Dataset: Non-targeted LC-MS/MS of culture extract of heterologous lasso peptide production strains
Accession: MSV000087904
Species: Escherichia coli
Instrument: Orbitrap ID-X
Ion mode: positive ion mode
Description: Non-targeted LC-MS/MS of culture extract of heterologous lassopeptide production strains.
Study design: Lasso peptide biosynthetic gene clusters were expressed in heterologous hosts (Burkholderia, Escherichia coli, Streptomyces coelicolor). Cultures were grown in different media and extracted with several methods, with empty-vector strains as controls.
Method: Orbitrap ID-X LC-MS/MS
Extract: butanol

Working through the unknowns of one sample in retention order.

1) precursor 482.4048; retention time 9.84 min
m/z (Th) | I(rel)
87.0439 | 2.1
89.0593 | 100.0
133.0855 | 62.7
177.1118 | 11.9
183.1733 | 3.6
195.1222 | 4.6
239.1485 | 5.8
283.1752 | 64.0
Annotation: Ion C25H56NO7+, likely [M+NH4]+ of C25H52O7; structure open. Likely class: Organooxygen compounds.
Chance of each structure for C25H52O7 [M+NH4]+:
CCCCCCCCCCCCCOCCOCCOCCOCCOCCOCCO, p=27%
CCCCCCCCCCCC(C)OCCOCCOCCOCCOCCOCCO (in silico), p=8%
none of these, p=65%
Peak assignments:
195.1222 C8H19O5+
239.1485 C10H23O6+
283.1752 C12H27O7+

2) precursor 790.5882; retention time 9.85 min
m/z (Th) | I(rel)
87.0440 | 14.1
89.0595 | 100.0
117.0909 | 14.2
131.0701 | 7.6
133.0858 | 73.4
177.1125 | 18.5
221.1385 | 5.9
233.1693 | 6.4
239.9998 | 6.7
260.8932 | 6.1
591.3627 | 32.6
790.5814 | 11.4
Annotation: Ion C39H84NO14+, likely [M+NH4]+ of C39H80O14; structure open. Likely class: Organooxygen compounds.
Chance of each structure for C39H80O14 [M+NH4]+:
CCCCCCCCCCCCCOCCOCCOCCOCCOCCOCCOCCOCCOCCOCCOCCOCCOCCO, p=30%
CCCCCCCCCCCC(C)OCCOCCOCCOCCOCCOCCOCCOCCOCCOCCOCCOCCOCCO (in silico), p=4%
CC(C)CCCCCCCCCCOCCOCCOCCOCCOCCOCCOCCOCCOCCOCCOCCOCCOCCO, p=4%
none of these, p=62%
Peak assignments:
87.0440 C4H7O2+
89.0595 C4H9O2+
117.0909 C6H13O2+
131.0701 C6H11O3+
133.0858 C6H13O3+
177.1125 C8H17O4+
221.1385 C10H21O5+
790.5814 C39H84NO14+ (precursor)

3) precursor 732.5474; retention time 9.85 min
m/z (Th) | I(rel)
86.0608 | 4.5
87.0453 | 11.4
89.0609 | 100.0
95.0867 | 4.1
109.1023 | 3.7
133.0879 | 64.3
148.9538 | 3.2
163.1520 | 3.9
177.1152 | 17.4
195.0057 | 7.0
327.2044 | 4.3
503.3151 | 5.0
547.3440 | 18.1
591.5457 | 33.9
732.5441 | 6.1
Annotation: Best ion formula, uncertain: C36H78NO13+. A better scan would help confirm this.

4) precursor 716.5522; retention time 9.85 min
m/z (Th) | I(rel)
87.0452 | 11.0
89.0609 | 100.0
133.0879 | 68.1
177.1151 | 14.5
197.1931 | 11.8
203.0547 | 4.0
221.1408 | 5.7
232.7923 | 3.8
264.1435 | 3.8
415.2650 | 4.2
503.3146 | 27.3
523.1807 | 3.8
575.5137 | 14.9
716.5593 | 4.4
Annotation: Best ion formula, uncertain: C36H78NO12+. A better scan would help confirm this.

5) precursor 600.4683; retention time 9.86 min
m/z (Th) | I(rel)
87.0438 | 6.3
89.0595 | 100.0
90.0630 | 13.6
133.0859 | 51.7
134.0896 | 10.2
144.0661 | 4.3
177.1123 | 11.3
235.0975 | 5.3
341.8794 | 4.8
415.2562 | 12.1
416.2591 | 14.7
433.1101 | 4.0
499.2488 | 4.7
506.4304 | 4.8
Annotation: Likely Polidocanol, CCCCCCCCCCCCOCCOCCOCCOCCOCCOCCOCCOCCOCCO or a close isomer (C30H62O10, [M+NH4]+). Likely class: Organooxygen compounds.
Chance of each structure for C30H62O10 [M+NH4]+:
Polidocanol, CCCCCCCCCCCCOCCOCCOCCOCCOCCOCCOCCOCCOCCO, p=83%
none of these, p=17%
Peak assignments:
87.0438 C4H7O2+
89.0595 C4H9O2+
133.0859 C6H13O3+
177.1123 C8H17O4+

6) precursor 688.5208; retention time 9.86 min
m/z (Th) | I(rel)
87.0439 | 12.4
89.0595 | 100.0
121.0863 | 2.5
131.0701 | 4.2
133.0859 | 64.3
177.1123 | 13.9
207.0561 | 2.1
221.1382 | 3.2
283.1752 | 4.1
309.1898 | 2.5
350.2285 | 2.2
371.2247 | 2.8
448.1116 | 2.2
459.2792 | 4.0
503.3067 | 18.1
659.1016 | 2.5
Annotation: Ion C34H74NO12+, likely [M+NH4]+ of C34H70O12; structure open. Likely class: Organooxygen compounds.
Chance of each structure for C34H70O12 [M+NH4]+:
CCCCCCCCCCCCOCCOCCOCCOCCOCCOCCOCCOCCOCCOCCOCCO, p=36%
CCCCCCCCCCC(C)OCCOCCOCCOCCOCCOCCOCCOCCOCCOCCOCCO (in silico), p=4%
none of these, p=60%
Peak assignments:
87.0439 C4H7O2+
89.0595 C4H9O2+
131.0701 C6H11O3+
133.0859 C6H13O3+
177.1123 C8H17O4+
283.1752 C12H27O7+
503.3067 C22H47O12+

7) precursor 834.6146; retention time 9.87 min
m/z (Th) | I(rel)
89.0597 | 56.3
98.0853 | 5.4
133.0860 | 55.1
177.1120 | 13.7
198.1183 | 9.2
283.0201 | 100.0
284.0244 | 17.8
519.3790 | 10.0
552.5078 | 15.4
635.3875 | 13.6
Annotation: By mass alone: 133.0860 C6H13O3+, 89.0597 C4H9O2+. Possible markers: 133.0860 (polyethylene glycol unit), 89.0597 (polyethylene glycol unit).

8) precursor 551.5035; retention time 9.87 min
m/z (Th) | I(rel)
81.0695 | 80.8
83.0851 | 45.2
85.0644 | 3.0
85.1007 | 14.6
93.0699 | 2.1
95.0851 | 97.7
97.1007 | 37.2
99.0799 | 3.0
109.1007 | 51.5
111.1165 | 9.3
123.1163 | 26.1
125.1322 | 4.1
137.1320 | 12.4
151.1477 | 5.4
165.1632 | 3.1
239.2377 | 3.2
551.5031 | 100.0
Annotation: Best ion formula, uncertain: C35H67O4+. Likely class: Glycerolipids.
Peak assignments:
81.0695 C6H9+
83.0851 C6H11+
85.1007 C6H13+
95.0851 C7H11+
97.1007 C7H13+
109.1007 C8H13+
111.1165 C8H15+
123.1163 C9H15+
125.1322 C9H17+
137.1320 C10H17+
151.1477 C11H19+
551.5031 C35H67O4+ (precursor)
